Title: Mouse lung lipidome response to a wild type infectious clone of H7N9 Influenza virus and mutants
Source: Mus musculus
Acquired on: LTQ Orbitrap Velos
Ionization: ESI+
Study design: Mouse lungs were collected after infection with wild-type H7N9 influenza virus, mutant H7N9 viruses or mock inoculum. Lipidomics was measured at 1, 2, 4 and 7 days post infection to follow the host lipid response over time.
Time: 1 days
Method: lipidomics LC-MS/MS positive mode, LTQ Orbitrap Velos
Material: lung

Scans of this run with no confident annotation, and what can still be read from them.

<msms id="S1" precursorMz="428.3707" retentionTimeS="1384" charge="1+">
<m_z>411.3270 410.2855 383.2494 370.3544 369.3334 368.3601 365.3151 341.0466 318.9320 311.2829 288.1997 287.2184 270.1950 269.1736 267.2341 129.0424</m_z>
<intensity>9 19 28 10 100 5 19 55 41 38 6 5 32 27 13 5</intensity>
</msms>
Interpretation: Best ion formula, uncertain: C25H50NO4+. Much of the strong signal is not assigned to this ion.

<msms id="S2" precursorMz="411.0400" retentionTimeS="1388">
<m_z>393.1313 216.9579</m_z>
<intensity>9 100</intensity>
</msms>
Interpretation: Formula candidates: C15H15N4O6S2+, score 0.21. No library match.

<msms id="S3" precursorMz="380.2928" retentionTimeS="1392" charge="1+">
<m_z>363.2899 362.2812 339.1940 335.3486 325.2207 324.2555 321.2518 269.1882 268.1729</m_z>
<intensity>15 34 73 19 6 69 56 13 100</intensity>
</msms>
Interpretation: The ion is C26H38NO+. This scan alone may not settle the call. Much of the strong signal is not assigned to this ion.

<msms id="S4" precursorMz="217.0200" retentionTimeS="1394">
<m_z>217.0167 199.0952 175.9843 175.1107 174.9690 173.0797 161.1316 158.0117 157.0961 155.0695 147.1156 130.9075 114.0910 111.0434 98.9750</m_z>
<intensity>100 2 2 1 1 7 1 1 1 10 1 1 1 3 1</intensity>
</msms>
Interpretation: Formula: undetermined. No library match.

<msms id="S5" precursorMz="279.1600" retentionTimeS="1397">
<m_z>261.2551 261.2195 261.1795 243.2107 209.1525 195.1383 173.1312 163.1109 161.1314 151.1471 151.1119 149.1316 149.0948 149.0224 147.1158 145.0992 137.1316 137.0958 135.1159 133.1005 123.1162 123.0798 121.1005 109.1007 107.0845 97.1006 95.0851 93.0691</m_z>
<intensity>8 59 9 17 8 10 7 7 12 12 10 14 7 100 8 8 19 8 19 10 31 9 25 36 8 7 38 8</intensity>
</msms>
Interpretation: Fragments with one fitting formula: 173.1312 C13H17+, 163.1109 C11H15O+, 161.1314 C12H17+, 151.1471 C11H19+, 149.1316 C11H17+, 147.1158 C11H15+, 137.1316 C10H17+, 137.0958 C9H13O+, 135.1159 C10H15+, 133.1005 C10H13+, 123.1162 C9H15+, 123.0798 C8H11O+, 121.1005 C9H13+, 109.1007 C8H13+, 107.0845 C8H11+, 97.1006 C7H13+, 95.0851 C7H11+, 93.0691 C7H9+. Formula: undetermined. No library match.

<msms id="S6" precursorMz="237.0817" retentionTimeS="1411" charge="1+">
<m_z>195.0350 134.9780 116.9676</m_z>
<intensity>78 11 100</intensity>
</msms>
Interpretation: Likely calcium adduct ion: CaC8H21O3S+. (p = 0.93)

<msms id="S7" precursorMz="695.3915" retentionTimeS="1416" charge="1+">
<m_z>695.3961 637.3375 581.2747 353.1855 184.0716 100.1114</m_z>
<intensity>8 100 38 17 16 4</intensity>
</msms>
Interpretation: Formula candidates: C32H59N2O14+, score 0.12. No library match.

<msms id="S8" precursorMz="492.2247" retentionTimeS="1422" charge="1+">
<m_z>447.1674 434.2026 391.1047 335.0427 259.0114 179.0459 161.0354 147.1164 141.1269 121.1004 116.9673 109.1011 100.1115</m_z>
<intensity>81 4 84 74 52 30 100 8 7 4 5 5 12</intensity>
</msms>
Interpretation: Neutral losses: C2H7N to 447.1674. Fragments with one fitting formula: 147.1164 C11H15+, 141.1269 C9H17O+, 100.1115 C6H14N+. Formula: undetermined. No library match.

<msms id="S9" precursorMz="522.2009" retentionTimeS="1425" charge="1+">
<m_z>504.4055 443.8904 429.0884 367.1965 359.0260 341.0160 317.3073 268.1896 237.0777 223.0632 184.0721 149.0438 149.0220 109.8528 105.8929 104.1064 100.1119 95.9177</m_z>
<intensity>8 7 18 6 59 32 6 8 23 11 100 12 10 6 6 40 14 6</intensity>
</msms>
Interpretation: Fragments with one fitting formula: 104.1064 C5H14NO+, 100.1119 C6H14N+. Formula: undetermined. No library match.

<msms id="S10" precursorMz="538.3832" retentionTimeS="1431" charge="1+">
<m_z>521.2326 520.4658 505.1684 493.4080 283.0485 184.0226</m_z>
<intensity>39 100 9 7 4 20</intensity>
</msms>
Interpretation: The ion is C27H57NO7P+. This scan alone may not settle the call. Much of the strong signal is not assigned to this ion.

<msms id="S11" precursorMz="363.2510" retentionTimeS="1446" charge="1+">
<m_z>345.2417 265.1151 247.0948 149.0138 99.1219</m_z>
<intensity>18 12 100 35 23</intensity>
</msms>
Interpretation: The ion is C22H35O4+. This scan alone may not settle the call. Much of the strong signal is not assigned to this ion.

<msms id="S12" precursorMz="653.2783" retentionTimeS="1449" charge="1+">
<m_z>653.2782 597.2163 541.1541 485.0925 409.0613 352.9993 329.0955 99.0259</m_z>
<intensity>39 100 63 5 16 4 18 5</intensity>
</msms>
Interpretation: Neutral losses: C4H8 to 597.2163. Formula candidates: C29H49O14S+, score 0.24. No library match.

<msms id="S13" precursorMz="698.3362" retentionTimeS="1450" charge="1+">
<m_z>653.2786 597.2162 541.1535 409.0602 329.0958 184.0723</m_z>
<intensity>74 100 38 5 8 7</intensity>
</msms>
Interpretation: Neutral losses: C2H7N to 653.2786. Formula candidates: C38H49N3NaO8+, score 0.10. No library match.

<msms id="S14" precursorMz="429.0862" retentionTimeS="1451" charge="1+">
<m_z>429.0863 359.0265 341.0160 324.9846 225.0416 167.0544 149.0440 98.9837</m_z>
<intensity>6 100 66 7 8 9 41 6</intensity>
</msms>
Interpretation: Reads as siloxane background ion. (p = 0.95)

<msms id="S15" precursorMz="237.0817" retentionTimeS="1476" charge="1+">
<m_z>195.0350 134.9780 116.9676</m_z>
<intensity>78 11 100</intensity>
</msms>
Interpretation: Likely calcium adduct ion: CaC8H21O3S+. (p = 0.93)

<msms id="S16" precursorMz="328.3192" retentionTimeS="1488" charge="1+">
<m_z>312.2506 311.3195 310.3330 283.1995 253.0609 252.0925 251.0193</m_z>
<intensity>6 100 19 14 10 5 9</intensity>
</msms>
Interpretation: Best ion formula, uncertain: C20H42NO2+.

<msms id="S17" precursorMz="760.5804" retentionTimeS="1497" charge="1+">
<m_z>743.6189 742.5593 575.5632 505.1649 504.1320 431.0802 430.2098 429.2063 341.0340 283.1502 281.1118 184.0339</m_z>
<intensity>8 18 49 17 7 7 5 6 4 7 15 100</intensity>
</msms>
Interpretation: The ion is C42H83NO8P+. This scan alone may not settle the call.

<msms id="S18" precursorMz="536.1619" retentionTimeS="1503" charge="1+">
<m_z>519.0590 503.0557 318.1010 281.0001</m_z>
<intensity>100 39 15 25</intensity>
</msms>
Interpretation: Reads as siloxane background ion. This scan alone may not settle the call. (p = 0.93)

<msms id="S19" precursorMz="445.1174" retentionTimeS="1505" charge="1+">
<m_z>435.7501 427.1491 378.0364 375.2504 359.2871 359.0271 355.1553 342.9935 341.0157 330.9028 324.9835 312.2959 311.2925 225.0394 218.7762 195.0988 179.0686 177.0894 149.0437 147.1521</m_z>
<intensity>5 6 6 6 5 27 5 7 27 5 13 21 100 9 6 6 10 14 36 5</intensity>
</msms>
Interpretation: Reads as siloxane background ion. (p = 0.95)
